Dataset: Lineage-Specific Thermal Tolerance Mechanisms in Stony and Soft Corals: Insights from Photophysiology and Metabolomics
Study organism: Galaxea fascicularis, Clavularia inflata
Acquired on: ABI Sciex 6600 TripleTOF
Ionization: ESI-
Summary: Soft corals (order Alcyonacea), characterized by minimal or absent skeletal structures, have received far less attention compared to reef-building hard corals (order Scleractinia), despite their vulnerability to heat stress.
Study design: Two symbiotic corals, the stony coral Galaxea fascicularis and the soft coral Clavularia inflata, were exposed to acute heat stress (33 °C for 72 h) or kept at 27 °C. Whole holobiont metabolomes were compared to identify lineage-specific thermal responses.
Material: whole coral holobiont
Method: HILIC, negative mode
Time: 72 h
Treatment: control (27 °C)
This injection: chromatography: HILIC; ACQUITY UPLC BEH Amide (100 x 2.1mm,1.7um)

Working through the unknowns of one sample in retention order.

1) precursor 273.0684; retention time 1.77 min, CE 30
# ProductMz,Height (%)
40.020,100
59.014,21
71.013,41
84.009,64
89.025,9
By mass alone: 84.009 C3H2NO2-, 71.013 C3H3O2-, 59.014 C2H3O2-, 40.020 C2H2N-.

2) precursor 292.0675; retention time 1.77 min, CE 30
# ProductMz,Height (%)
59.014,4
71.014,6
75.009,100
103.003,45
Candidate ion formulas, none certain: C10H14NO9- (score 0.72, explains 100%); C11H18NO4S2- (score 0.09, explains 100%). Top candidate: [M-H]- of C10H15NO9. If C10H14NO9-: fragment formulas: 103.003 C3H3O4-, 75.009 C2H3O3-, 71.014 C3H3O2-.

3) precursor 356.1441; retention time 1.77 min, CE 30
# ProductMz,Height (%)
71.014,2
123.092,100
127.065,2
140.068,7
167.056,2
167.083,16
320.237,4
Candidate ion formulas, none certain: C15H22N3O7- (score 0.31, explains 84%).

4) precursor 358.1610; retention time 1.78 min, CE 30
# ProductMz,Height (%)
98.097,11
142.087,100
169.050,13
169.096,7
By mass alone: 98.097 C6H12N-.

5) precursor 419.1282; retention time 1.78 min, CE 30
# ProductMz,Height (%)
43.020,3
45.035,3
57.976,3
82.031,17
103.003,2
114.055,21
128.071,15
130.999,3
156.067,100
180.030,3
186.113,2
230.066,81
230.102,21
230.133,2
Candidate ion formulas, none certain: C16H23N2O11- (score 0.24, explains 90%); C20H23N2O6S- (score 0.20, explains 93%). By mass alone: 82.031 C4H4NO-.

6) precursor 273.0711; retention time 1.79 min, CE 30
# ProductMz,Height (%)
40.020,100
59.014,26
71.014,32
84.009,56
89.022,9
Candidate ion formulas, none certain: C10H13N2O7- (score 0.66, explains 94%). Top candidate: [M-H]- of C10H14N2O7. If C10H13N2O7-: main product ions: 89.022 C3H5O3-, 84.009 C3H2NO2-, 71.014 C3H3O2-, 59.014 C2H3O2-, 40.020 C2H2N-.

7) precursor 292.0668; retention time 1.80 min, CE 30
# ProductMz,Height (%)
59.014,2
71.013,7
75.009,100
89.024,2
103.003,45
Candidate ion formulas, none certain: C10H14NO9- (score 0.81, explains 100%); C11H18NO4S2- (score 0.09, explains 100%). Top candidate: [M-H]- of C10H15NO9. If C10H14NO9-: fragment formulas: 103.003 C3H3O4-, 75.009 C2H3O3-, 71.013 C3H3O2-.

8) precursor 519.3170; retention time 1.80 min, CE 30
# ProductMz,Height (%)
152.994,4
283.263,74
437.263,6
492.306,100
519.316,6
Candidate ion formulas, none certain: C25H48N2O7P- (score 0.13, explains 100%); C27H43N4O6- (score 0.10, explains 100%). Mass differences fit HCN to 492.306.

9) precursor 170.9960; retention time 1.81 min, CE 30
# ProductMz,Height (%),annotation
59.014,8,C2H3O2-
79.957,4,
80.970,3,
89.025,3,
96.959,100,HO4S-
170.994,6,
Tentative composition C3H7O6S-. Confidence 0.82.

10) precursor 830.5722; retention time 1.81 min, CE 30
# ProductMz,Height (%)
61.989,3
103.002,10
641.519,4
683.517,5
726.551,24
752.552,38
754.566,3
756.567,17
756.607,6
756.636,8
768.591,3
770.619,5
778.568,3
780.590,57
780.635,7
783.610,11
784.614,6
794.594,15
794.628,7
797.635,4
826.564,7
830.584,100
Mass differences fit HCl to 794.594, C2H2O3 to 756.567. By mass alone: 103.002 C3H3O4-.

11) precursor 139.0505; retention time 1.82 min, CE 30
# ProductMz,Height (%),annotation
59.014,71,C2H3O2-
65.014,43,C3HN2-
66.000,100,C3NO-
67.030,57,C3H3N2-
79.958,69,
Tentative composition C6H7N2O2-. Confidence 0.85.

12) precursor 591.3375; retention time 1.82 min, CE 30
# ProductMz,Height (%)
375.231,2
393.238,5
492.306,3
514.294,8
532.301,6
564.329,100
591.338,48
Candidate ion formulas, none certain: C30H47N4O8- (score 0.09, explains 96%). Mass differences fit HCN to 564.329.

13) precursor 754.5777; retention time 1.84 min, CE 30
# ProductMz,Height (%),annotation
304.234,1,
305.239,1,
557.292,1,
574.487,1,C36H64NO4-
574.507,2,C33H68NO6-
574.530,3,C41H68N-
592.531,3,C37H70NO4-
726.561,1,
752.184,1,
754.582,100,precursor
Probably HexCer 37:2;O3, C43H81NO9, as [M-H]-. A better scan would help confirm this. Confidence 0.75.

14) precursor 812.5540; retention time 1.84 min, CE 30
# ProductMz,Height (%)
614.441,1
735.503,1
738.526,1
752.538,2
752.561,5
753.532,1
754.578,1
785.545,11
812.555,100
Mass differences fit HCN to 785.545, C2H4O2 to 752.538.

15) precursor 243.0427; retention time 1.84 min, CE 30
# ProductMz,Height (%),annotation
59.022,4,
69.977,96,C2NS-
71.013,12,C3H3O2-
96.959,100,HO4S-
97.970,79,C3NOS-
141.005,17,
143.002,58,
144.009,12,
Tentative composition C9H11N2O4S-. Confidence 0.61.

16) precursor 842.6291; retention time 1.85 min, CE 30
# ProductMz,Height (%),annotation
752.555,7,
768.552,3,
782.614,100,C45H84NO9-
842.623,3,
Tentative composition C47H88NO11-. A better scan would help confirm this. Confidence 0.81.

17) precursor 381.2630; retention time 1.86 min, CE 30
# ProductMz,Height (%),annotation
57.033,7,C3H5O-
71.014,8,C3H3O2-
85.029,8,C4H5O2-
95.028,9,
96.010,9,
97.027,5,
129.017,70,
130.018,16,
155.102,57,
179.138,12,
183.105,59,C10H15O3-
195.135,32,
195.151,13,
207.137,33,C13H19O2-
211.062,100,C10H11O5-
263.164,15,C16H23O3-
305.216,16,
345.240,34,C22H33O3-
381.266,99,precursor
Tentative composition C22H37O5-. Confidence 0.64.
Ranked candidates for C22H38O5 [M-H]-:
- 14% CCCCCC1C(O)CC(O)C1C=CC(O)CC=CCCCCCC(=O)O
- 86% other

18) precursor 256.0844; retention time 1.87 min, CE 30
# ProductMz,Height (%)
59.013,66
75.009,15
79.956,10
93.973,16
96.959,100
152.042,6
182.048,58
Candidate ion formulas, none certain: C8H18NO6S- (score 0.50, explains 91%). Top candidate: [M-H]- of C8H19NO6S. If C8H18NO6S-: main product ions: 182.048 C5H12NO4S-, 96.959 HO4S-, 75.009 C2H3O3-, 59.013 C2H3O2-.

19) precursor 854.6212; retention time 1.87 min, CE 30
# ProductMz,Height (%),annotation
303.223,2,
780.588,100,C45H83NO7P-
854.624,10,precursor
Likely formula C46H86NO7P ([M+CH3COO]-, ion C48H89NO9P-). Likely class: Glycerophospholipids. A better scan would help confirm this. Confidence 0.79.

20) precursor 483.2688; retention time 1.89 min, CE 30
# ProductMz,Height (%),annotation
112.036,3,
137.058,4,
152.994,11,
167.054,5,C5H11O6-
183.034,2,
227.026,5,
253.092,3,
255.230,100,C16H31O2-
294.127,6,
464.308,18,
A weak lead: LPG 16:0, C22H45O9P, [M-H]-. A better scan would help confirm this. Confidence 0.53.

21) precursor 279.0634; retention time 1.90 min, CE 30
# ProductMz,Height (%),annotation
43.017,15,C2H3O-
75.010,10,C2H3O3-
79.955,26,
80.966,11,HO3S-
94.028,100,C5H4NO-
136.008,55,C3H6NO3S-
164.033,38,
202.013,88,
252.051,19,
252.059,56,
Tentative composition C9H15N2O6S-. Confidence 0.76.

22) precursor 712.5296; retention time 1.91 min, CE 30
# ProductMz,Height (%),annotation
89.023,1,C3H5O3-
119.035,2,C4H7O4-
131.036,1,C5H7O4-
179.057,1,C6H11O6-
532.474,12,C34H62NO3-
532.496,1,C31H66NO5-
542.315,1,
550.475,4,
550.521,1,C35H68NO3-
560.353,1,
592.339,1,
592.372,1,
608.186,1,
619.376,2,
685.494,6,
710.269,1,
712.534,100,precursor
Likely formula C40H75NO9 ([M-H]-, ion C40H74NO9-). Likely class: Sphingolipids. A better scan would help confirm this. Confidence 0.92.
